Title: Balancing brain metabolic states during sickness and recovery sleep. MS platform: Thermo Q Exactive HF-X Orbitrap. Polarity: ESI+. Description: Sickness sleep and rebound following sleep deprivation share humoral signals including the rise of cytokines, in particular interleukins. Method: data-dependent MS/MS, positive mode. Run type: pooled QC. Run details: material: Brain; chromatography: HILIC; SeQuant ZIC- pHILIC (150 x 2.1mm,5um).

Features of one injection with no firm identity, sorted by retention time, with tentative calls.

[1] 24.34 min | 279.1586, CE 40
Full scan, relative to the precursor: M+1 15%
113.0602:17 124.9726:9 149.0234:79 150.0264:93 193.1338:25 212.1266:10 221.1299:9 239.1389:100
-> Ion formula C16H23O4+; adduct and structure open. Some main peaks are unassigned, so the spectrum may be mixed.

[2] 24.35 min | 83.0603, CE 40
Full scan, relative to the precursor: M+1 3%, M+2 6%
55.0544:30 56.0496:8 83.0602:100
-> C4H7N2+; most likely C4H6N2 as [M+H]+. No structure assigned.

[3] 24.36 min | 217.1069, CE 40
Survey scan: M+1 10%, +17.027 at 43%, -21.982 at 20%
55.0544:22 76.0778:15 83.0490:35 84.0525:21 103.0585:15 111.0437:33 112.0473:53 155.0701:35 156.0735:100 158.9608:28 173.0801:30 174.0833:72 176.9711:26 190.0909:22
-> Ion formula C10H17O5+; adduct and structure open. Another ion of the same compound would help confirm this. Some main peaks are unassigned, so the spectrum may be mixed.

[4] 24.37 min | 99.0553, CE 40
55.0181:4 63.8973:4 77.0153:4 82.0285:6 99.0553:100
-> C4H7N2O+; most likely C4H6N2O as [M+H]+. No structure assigned. The spectrum may be mixed.
Chance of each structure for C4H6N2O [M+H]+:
  2-oxocyclopropane-1-carboximidamide, N=C(N)C1CC1=O, p=6%
  2,5-dihydropyrimidin-5-ol, OC1C=NCN=C1, p=4%
  other, p=90%
Peak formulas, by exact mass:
  99.0553: C4H7N2O+ (precursor)
  82.0285: C4H4NO+ loss of NH3
  55.0181: C3H3O+ loss of CH4N2

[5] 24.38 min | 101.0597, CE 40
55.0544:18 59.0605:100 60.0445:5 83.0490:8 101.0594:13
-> Ion formula C5H9O2+; adduct and structure open. Some main peaks are unassigned, so the spectrum may be mixed. The spectrum may be mixed.

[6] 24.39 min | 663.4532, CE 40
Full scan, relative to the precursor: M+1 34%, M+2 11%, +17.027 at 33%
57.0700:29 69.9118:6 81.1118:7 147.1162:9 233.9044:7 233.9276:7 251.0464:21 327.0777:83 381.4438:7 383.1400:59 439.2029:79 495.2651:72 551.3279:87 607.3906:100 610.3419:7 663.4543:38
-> Mass differences fit C4H8 to 607.3906. Tentative formulas, best first: C42H64O4P+, score 0.78. The first would be C42H63O4P as [M+H]+. If C42H64O4P+: fragment formulas: 607.3906 C38H56O4P+, 551.3279 C34H48O4P+, 495.2651 C30H40O4P+, 439.2029 C26H32O4P+, 383.1400 C22H24O4P+, 327.0777 C18H16O4P+, 251.0464 C12H12O4P+, 147.1162 C11H15+, 57.0700 C4H9+.

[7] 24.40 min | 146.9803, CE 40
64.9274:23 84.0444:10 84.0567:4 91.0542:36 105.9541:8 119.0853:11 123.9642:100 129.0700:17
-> No annotation. The spectrum may be mixed.

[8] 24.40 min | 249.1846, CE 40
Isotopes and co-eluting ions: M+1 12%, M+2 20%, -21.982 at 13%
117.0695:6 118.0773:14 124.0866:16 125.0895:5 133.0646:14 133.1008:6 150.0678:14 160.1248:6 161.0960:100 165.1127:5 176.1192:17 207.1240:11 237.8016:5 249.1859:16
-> C16H25O2+; most likely C16H24O2 as [M+H]+. No structure assigned.
Peak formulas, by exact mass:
  249.1859: C16H25O2+ (precursor)
  176.1192: C12H16O+•
  161.0960: C11H13O+ loss of C5H12O
  150.0678: C9H10O2+•
  133.1008: C10H13+
  133.0646: C9H9O+
  118.0773: C9H10+•
  117.0695: C9H9+

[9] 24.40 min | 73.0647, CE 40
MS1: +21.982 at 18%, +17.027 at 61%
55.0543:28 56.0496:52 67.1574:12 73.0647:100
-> C4H9O+; most likely C4H8O as [M+H]+. No structure assigned.

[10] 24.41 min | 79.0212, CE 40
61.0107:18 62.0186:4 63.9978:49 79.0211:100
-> [M+H]+ of C2H6OS; best candidate, uncertain: Dimethyl sulfoxide, C[S+](C)[O-].
Chance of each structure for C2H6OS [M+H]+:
  Dimethyl sulfoxide, C[S+](C)[O-], p=65%
  other, p=35%
Peak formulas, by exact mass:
  79.0211: C2H7OS+ (precursor)
  61.0107: C2H5S+ loss of H2O

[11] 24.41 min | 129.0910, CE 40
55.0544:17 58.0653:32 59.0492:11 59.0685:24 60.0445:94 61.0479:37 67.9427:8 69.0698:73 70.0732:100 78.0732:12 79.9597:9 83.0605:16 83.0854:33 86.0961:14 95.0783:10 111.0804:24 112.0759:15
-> Mass differences fit CH2O2 to 83.0854, C2H4O2 to 69.0698. Small ions: 111.0804 C7H11O+, 83.0854 C6H11+, 83.0605 C4H7N2+, 69.0698 C5H9+, 60.0445 C2H6NO+, 59.0492 C3H7O+, 58.0653 C3H8N+, 55.0544 C4H7+. The spectrum may be mixed.

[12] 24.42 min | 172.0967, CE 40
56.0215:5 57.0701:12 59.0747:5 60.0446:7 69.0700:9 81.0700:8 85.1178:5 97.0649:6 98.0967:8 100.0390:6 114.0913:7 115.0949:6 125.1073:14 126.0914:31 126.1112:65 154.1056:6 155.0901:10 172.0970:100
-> Ion formula C8H14NO3+; adduct and structure open. The spectrum may be mixed.

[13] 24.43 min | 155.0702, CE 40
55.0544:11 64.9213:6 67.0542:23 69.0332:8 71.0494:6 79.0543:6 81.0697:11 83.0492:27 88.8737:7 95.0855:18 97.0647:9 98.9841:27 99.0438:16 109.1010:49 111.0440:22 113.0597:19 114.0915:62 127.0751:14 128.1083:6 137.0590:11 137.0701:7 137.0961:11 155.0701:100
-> Ion formula C8H11O3+; adduct and structure open. May be an in-source fragment. The spectrum may be mixed.
Peak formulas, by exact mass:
  155.0701: C8H11O3+ (precursor)
  137.0590: C8H9O2+ loss of H2O
  127.0751: C7H11O2+ loss of CO
  113.0597: C6H9O2+ loss of C2H2O
  111.0440: C6H7O2+ loss of C2H4O
  99.0438: C5H7O2+ loss of C3H4O
  97.0647: C6H9O+ loss of C2H2O2
  83.0492: C5H7O+ loss of C3H4O2
  81.0697: C6H9+ loss of C2H2O3
  79.0543: C6H7+ loss of C2H4O3
  71.0494: C4H7O+ loss of C4H4O2
  69.0332: C4H5O+ loss of C4H6O2
  67.0542: C5H7+ loss of C3H4O3
  55.0544: C4H7+

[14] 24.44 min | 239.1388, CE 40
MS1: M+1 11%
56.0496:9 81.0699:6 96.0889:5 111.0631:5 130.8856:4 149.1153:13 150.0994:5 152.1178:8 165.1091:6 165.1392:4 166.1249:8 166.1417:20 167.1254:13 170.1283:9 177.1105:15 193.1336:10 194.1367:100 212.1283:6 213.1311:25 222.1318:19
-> Ion formula probably C12H19N2O3+. Another ion of the same compound would help confirm this. Some main peaks are unassigned, so the spectrum may be mixed.

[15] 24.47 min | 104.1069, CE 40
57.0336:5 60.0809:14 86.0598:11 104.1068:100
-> Likely Choline, C[N+](C)(C)CCO or a close isomer (C5H14NO, [M]+). Likely class: Organonitrogen compounds. The spectrum may be mixed.
Chance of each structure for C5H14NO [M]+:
  Choline, C[N+](C)(C)CCO, p=45%
  other, p=55%
Peak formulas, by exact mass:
  104.1068: C5H14NO+ (precursor)
  60.0809: C3H10N+ loss of C2H4O
  57.0336: C3H5O+ loss of C2H9N

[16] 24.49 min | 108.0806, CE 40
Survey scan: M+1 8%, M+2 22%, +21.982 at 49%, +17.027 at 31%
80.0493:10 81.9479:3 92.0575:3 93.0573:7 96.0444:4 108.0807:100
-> C7H10N+; most likely C7H9N as [M+H]+. No structure assigned.
Chance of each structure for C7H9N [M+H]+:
  3-ethylpyridine, CCc1cccnc1, p=22%
  2-ethylpyridine, CCc1ccccn1, p=10%
  4-Methylaniline, Cc1ccc(N)cc1, p=5%
  4-ethylpyridine, CCc1ccncc1, p=4%
  o-Toluidine, Cc1ccccc1N, p=3%
  other, p=56%
Peak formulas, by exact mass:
  108.0807: C7H10N+ (precursor)
  93.0573: C6H7N+•
  80.0493: C5H6N+ loss of C2H4
